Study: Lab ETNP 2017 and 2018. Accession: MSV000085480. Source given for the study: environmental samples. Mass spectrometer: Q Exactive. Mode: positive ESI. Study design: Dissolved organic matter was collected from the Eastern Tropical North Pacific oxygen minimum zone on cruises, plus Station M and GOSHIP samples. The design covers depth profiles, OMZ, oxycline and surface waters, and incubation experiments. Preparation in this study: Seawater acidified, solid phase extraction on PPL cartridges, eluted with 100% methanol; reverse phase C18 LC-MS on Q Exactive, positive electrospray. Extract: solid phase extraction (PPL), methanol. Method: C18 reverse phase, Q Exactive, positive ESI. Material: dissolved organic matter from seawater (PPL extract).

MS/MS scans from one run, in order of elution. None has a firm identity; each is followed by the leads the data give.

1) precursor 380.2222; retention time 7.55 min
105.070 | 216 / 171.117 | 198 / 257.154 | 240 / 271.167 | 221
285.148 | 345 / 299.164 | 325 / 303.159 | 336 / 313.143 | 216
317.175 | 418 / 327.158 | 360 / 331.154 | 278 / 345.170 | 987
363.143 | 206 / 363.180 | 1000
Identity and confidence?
Low-mass fragments fit 171.117 C13H15+, 105.070 C8H9+. No confident formula. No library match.

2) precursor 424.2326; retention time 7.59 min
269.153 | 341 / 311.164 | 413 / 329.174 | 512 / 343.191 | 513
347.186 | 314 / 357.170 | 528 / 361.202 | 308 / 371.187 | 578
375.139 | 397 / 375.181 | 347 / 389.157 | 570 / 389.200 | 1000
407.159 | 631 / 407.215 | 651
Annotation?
Likely formula C22H30O7 ([M+NH4]+, ion C22H34NO7+). (p = 0.94).
Peak assignments: 375.181: C21H27O6+ loss of CH7NO; 371.187: C22H27O5+ loss of 2 H2O + NH3; 361.202: C21H29O5+ loss of CH5NO2; 357.170: C21H25O5+ loss of CH9NO2; 347.186: C20H27O5+ loss of C2H7NO2; 343.191: C21H27O4+ loss of CH7NO3; 329.174: C20H25O4+ loss of C2H9NO3; 311.164: C20H23O3+

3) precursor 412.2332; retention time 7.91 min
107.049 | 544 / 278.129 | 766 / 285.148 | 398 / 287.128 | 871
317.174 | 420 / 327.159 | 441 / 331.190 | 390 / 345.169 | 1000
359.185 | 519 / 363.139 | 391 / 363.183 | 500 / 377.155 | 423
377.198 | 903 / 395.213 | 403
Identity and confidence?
Best ion formula, uncertain: C21H34NO7+. (p = 0.67).
Peak assignments: 359.185: C21H27O5+ loss of 2 H2O + NH3; 345.169: C20H25O5+ loss of CH9NO2; 331.190: C20H27O4+ loss of CH7NO3; 327.159: C20H23O4+ loss of CH11NO3; 317.174: C19H25O4+ loss of C2H9NO3; 285.148: C18H21O3+; 107.049: C7H7O+

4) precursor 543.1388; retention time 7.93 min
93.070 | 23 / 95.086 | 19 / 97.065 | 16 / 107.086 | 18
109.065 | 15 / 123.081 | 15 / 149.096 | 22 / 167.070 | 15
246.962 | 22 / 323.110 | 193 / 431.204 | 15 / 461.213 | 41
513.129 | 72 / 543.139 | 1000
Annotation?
Mass differences fit CH2O to 513.129. Low-mass fragments fit 149.096 C10H13O+, 123.081 C8H11O+, 107.086 C8H11+, 97.065 C6H9O+, 95.086 C7H11+, 93.070 C7H9+. No confident formula. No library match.

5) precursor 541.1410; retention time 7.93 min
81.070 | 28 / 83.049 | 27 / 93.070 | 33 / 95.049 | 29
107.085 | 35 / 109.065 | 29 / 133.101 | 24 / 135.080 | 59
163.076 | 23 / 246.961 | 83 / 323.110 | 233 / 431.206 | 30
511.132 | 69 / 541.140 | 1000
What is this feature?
Mass differences fit CH2O to 511.132. Low-mass fragments fit 109.065 C7H9O+, 107.085 C8H11+, 95.049 C6H7O+, 93.070 C7H9+, 83.049 C5H7O+, 81.070 C6H9+. No confident formula. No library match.

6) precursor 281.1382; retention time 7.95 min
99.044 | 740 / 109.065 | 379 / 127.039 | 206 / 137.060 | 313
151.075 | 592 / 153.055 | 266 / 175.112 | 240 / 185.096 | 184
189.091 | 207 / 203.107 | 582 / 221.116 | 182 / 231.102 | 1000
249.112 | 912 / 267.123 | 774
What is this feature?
Likely formula C15H20O5 ([M+H]+, ion C15H21O5+). (p = 0.89).
Peak assignments: 267.123: C14H19O5+ loss of CH2; 249.112: C14H17O4+ loss of CH4O; 231.102: C14H15O3+ loss of CH6O2; 221.116: C13H17O3+ loss of C2H4O2; 203.107: C13H15O2+ loss of C2H6O3; 189.091: C12H13O2+ loss of C3H8O3; 185.096: C13H13O+ loss of C2H8O4; 175.112: C12H15O+; 153.055: C8H9O3+; 151.075: C9H11O2+; 137.060: C8H9O2+; 127.039: C6H7O3+; 109.065: C7H9O+; 99.044: C5H7O2+

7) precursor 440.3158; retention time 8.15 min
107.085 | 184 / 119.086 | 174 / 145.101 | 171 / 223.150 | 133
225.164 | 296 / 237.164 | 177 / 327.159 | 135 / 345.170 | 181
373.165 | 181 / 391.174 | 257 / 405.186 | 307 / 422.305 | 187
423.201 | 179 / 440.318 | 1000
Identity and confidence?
Ion formula C28H42NO3+; adduct and structure open. (p = 0.94).
Peak assignments: 440.318: C28H42NO3+ (precursor); 422.305: C28H40NO2+ loss of H2O; 237.164: C18H21+; 225.164: C17H21+; 119.086: C9H11+; 107.085: C8H11+

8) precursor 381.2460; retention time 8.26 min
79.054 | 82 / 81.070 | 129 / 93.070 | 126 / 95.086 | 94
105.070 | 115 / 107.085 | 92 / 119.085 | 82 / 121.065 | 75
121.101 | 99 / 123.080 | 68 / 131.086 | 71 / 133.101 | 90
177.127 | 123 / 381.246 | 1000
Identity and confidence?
Tentative formulas, best first: C22H37O3S+ (100% of fragment height). Under C22H37O3S+: peaks explained: 177.127 C12H17O+, 131.086 C10H11+, 123.080 C8H11O+, 121.065 C8H9O+, 119.085 C9H11+, 107.085 C8H11+, 105.070 C8H9+, 95.086 C7H11+, 93.070 C7H9+, 81.070 C6H9+, 79.054 C6H7+. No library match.

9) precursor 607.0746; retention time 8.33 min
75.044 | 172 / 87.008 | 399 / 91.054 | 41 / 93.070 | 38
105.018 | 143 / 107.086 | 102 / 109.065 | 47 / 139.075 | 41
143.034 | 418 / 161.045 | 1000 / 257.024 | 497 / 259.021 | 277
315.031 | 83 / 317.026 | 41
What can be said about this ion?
Low-mass fragments fit 107.086 C8H11+, 105.018 C3H5O4+, 87.008 C3H3O3+, 75.044 C3H7O2+. No confident formula. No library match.

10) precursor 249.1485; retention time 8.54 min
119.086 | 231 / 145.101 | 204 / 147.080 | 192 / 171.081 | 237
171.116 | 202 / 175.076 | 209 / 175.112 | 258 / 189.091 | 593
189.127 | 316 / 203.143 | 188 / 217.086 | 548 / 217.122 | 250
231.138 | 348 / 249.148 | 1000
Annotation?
Likely formula C15H20O3 ([M+H]+, ion C15H21O3+). (p = 0.83).
Peak assignments: 249.148: C15H21O3+ (precursor); 231.138: C15H19O2+ loss of H2O; 217.122: C14H17O2+ loss of CH4O; 203.143: C14H19O+ loss of CH2O2; 189.127: C13H17O+ loss of C2H4O2; 189.091: C12H13O2+ loss of C3H8O; 175.112: C12H15O+ loss of C3H6O2; 175.076: C11H11O2+ loss of C4H10O; 171.116: C13H15+ loss of C2H6O3; 171.081: C12H11O+ loss of C3H10O2; 147.080: C10H11O+; 119.086: C9H11+

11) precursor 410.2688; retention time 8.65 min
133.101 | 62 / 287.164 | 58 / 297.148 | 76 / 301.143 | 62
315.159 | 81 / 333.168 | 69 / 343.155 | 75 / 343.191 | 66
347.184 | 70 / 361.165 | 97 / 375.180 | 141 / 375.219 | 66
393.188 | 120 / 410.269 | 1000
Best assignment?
No confident formula. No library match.

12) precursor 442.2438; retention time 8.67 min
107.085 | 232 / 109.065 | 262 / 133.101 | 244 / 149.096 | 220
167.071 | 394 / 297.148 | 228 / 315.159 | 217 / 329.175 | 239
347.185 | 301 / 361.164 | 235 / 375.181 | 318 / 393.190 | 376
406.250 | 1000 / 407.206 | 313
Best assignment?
Best ion formula, uncertain: C22H36NO8+. (p = 0.80).
Peak assignments: 407.206: C22H31O7+ loss of H2O + NH3; 393.190: C21H29O7+ loss of CH7NO; 375.181: C21H27O6+ loss of CH9NO2; 361.164: C20H25O6+ loss of C2H11NO2; 347.185: C20H27O5+ loss of C2H9NO3; 329.175: C20H25O4+; 315.159: C19H23O4+; 297.148: C19H21O3+; 167.071: C9H11O3+; 149.096: C10H13O+; 109.065: C7H9O+; 107.085: C8H11+

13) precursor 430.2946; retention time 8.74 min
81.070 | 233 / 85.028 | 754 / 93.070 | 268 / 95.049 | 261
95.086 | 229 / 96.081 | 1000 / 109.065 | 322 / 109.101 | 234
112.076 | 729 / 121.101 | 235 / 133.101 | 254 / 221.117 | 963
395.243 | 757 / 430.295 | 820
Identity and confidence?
Best ion formula, uncertain: C26H40NO4+. (p = 0.82).
Peak assignments: 430.295: C26H40NO4+ (precursor); 221.117: C13H17O3+; 112.076: C6H10NO+; 109.101: C8H13+; 109.065: C7H9O+; 96.081: C6H10N+; 95.086: C7H11+; 95.049: C6H7O+; 93.070: C7H9+; 85.028: C4H5O2+; 81.070: C6H9+

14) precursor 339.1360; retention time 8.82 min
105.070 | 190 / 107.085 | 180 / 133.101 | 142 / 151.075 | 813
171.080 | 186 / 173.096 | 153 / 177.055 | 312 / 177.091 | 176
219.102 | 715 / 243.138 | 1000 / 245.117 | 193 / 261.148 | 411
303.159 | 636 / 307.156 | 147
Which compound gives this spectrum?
Mass differences fit HCl to 303.159. Low-mass fragments fit 107.085 C8H11+, 105.070 C8H9+. Tentative formulas, best first: C17H24O5P+ (89% of fragment height). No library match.

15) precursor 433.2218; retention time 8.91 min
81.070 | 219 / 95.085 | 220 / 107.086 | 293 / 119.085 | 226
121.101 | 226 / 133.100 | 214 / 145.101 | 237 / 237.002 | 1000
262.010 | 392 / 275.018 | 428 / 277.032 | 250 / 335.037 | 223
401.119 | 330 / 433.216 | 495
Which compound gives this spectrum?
Likely formula C24H32O7 ([M+H]+, ion C24H33O7+). (p = 0.71).
Peak assignments: 119.085: C9H11+; 107.086: C8H11+; 95.085: C7H11+; 81.070: C6H9+

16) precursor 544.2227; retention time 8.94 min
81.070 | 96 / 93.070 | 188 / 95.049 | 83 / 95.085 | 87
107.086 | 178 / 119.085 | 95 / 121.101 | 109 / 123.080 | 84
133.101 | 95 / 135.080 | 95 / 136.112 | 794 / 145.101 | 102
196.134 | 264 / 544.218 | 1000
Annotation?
Tentative formulas, best first: C21H38NO15+ (96% of fragment height). Under C21H38NO15+: main product ions: 196.134 C11H18NO2+, 123.080 C8H11O+, 119.085 C9H11+, 107.086 C8H11+, 95.085 C7H11+, 95.049 C6H7O+, 93.070 C7H9+, 81.070 C6H9+. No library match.

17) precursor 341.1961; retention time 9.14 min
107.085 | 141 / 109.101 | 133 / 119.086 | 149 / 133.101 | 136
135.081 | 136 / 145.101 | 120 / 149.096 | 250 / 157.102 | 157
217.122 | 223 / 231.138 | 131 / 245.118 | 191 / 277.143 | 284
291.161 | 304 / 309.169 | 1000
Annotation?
Likely formula C18H28O6 ([M+H]+, ion C18H29O6+). (p = 0.84).
Peak assignments: 309.169: C17H25O5+ loss of CH4O; 277.143: C16H21O4+ loss of C2H8O2; 245.118: C15H17O3+ loss of C3H12O3; 231.138: C15H19O2+; 157.102: C12H13+; 149.096: C10H13O+; 119.086: C9H11+; 109.101: C8H13+; 107.085: C8H11+

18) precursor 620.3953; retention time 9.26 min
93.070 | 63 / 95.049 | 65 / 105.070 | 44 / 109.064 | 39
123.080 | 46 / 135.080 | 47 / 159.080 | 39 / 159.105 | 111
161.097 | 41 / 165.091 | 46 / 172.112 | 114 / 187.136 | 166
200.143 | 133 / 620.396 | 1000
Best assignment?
Tentative formulas, best first: C38H54NO6+ (100% of fragment height). Under C38H54NO6+: main product ions: 200.143 C14H18N+, 172.112 C12H14N+, 165.091 C10H13O2+, 161.097 C11H13O+, 159.080 C11H11O+, 123.080 C8H11O+, 109.064 C7H9O+, 105.070 C8H9+, 95.049 C6H7O+, 93.070 C7H9+. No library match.

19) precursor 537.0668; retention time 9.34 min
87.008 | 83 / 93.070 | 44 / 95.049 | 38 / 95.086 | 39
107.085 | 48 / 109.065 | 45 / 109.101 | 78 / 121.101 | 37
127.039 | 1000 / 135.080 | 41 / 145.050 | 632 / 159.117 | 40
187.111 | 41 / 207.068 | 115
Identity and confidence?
Tentative formulas, best first: C26H17O13+ (91% of fragment height); C14H21N2O20+ (97% of fragment height). Under C26H17O13+: fragment formulas: 127.039 C6H7O3+, 87.008 C3H3O3+. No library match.

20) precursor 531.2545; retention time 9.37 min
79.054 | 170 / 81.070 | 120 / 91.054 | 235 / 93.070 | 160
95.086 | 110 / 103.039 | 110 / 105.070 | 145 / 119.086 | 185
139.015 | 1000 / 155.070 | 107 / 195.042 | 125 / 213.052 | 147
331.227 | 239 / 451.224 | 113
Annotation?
Low-mass fragments fit 155.070 C8H11O3+, 119.086 C9H11+, 105.070 C8H9+, 103.039 C4H7O3+, 95.086 C7H11+, 93.070 C7H9+, 91.054 C7H7+, 81.070 C6H9+, 79.054 C6H7+. Commonly read as 91.054 (benzyl or tropylium), though other structures fit. Tentative formulas, best first: C26H44O7PS+ (100% of fragment height). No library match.

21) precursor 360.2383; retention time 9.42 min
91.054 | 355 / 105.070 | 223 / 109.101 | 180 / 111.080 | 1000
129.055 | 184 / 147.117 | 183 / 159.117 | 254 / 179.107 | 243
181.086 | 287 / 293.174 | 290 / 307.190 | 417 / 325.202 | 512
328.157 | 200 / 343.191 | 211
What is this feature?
Best ion formula, uncertain: C18H34NO6+. (p = 0.80).
Peak assignments: 325.202: C18H29O5+ loss of H2O + NH3; 307.190: C18H27O4+ loss of 2 H2O + NH3; 293.174: C17H25O4+ loss of CH9NO2; 181.086: C10H13O3+; 179.107: C11H15O2+; 159.117: C12H15+; 147.117: C11H15+; 129.055: C6H9O3+; 111.080: C7H11O+; 109.101: C8H13+; 105.070: C8H9+; 91.054: C7H7+

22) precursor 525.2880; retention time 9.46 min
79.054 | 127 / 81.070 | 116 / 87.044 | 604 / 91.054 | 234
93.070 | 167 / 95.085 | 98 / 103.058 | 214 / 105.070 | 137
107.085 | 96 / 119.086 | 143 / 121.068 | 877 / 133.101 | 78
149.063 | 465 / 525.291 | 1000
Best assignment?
Tentative formulas, best first: C28H45O7S+ (97% of fragment height). If right, neutral C28H44O7S, [M+H]+. Under C28H45O7S+: main product ions: 149.063 C6H13O2S+, 121.068 C5H13OS+, 119.086 C9H11+, 107.085 C8H11+, 105.070 C8H9+, 103.058 C5H11S+, 95.085 C7H11+, 93.070 C7H9+, 91.054 C7H7+, 87.044 C4H7O2+, 81.070 C6H9+, 79.054 C6H7+. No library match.

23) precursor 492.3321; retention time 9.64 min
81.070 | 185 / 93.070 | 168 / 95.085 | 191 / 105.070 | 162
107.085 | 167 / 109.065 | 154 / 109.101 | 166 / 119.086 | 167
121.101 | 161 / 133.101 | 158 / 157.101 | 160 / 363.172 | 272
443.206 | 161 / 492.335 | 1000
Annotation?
Best ion formula, uncertain: C28H46NO6+. (p = 0.74).
Peak assignments: 492.335: C28H46NO6+ (precursor); 157.101: C12H13+; 119.086: C9H11+; 109.101: C8H13+; 109.065: C7H9O+; 107.085: C8H11+; 105.070: C8H9+; 95.085: C7H11+; 93.070: C7H9+; 81.070: C6H9+

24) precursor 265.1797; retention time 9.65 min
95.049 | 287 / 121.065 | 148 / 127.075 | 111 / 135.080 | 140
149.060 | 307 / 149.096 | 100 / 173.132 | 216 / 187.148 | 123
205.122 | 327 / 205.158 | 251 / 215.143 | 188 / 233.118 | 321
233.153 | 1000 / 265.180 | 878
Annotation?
Likely formula C16H24O3 ([M+H]+, ion C16H25O3+). (p = 0.86).
Peak assignments: 265.180: C16H25O3+ (precursor); 233.153: C15H21O2+ loss of CH4O; 215.143: C15H19O+ loss of CH6O2; 205.158: C14H21O+ loss of C2H4O2; 205.122: C13H17O2+ loss of C3H8O; 187.148: C14H19+ loss of C2H6O3; 173.132: C13H17+ loss of C3H8O3; 149.096: C10H13O+; 149.060: C9H9O2+; 127.075: C7H11O2+; 121.065: C8H9O+; 95.049: C6H7O+

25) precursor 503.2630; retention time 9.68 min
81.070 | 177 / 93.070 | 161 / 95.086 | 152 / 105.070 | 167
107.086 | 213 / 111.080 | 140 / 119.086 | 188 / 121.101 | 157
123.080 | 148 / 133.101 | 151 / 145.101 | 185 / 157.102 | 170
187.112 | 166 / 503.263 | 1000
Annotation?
Likely formula C26H40O8 ([M+Na]+, ion C26H40NaO8+). Another ion of the same compound would help confirm this. (p = 0.78).
Peak assignments: 503.263: C26H40NaO8+ (precursor); 187.112: C13H15O+; 157.102: C12H13+; 123.080: C8H11O+; 119.086: C9H11+; 111.080: C7H11O+; 107.086: C8H11+; 105.070: C8H9+; 95.086: C7H11+; 93.070: C7H9+; 81.070: C6H9+

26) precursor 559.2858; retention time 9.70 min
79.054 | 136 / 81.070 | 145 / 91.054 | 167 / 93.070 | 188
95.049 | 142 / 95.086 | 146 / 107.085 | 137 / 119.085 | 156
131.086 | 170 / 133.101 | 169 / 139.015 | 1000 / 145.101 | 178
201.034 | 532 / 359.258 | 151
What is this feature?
Best ion formula, uncertain: C28H48O7PS+. (p = 0.85).
Peak assignments: 359.258: C23H35O3+; 201.034: C5H14O4PS+; 139.015: C3H8O4P+; 131.086: C10H11+; 119.085: C9H11+; 107.085: C8H11+; 95.086: C7H11+; 95.049: C6H7O+; 93.070: C7H9+; 91.054: C7H7+; 81.070: C6H9+; 79.054: C6H7+

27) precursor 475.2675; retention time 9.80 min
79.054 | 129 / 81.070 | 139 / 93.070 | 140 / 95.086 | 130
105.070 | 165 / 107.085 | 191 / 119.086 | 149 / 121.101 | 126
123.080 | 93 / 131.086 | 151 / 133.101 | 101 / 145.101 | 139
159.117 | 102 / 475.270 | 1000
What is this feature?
Low-mass fragments fit 159.117 C12H15+, 131.086 C10H11+, 123.080 C8H11O+, 119.086 C9H11+, 107.085 C8H11+, 105.070 C8H9+, 95.086 C7H11+, 93.070 C7H9+, 81.070 C6H9+, 79.054 C6H7+. Tentative formulas, best first: C27H39O7+ (100% of fragment height). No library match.

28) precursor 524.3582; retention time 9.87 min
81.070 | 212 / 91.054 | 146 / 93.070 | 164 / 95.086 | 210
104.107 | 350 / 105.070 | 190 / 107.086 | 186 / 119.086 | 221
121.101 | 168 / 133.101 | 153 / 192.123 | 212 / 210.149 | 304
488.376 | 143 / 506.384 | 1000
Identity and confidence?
Ion formula C29H50NO7+; adduct and structure open. This scan alone may not settle the call. (p = 0.93).
Peak assignments: 210.149: C12H20NO2+; 192.123: C8H18NO4+; 119.086: C9H11+; 107.086: C8H11+; 105.070: C8H9+; 104.107: C5H14NO+; 95.086: C7H11+; 93.070: C7H9+; 91.054: C7H7+; 81.070: C6H9+

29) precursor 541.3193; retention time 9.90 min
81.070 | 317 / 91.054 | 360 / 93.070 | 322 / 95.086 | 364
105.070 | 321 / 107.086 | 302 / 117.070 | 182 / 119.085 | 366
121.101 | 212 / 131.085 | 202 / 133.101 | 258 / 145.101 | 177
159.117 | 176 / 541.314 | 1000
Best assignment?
Low-mass fragments fit 159.117 C12H15+, 131.085 C10H11+, 119.085 C9H11+, 117.070 C9H9+, 107.086 C8H11+, 105.070 C8H9+, 95.086 C7H11+, 93.070 C7H9+, 91.054 C7H7+, 81.070 C6H9+. Commonly read as 91.054 (benzyl or tropylium), though other structures fit. Tentative formulas, best first: C29H49O7S+ (100% of fragment height). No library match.
